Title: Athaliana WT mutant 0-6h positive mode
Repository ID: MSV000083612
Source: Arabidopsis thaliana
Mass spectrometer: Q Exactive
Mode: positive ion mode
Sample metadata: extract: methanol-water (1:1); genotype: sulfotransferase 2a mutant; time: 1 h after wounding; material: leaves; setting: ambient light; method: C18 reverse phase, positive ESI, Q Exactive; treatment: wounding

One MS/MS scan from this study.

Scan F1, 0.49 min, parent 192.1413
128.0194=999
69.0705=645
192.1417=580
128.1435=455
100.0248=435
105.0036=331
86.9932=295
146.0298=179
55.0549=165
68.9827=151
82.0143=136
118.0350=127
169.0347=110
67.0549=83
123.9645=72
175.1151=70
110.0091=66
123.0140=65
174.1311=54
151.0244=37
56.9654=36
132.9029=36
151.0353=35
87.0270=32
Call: The ion is C9H22NOS+. Much of the strong signal is not assigned to this ion.
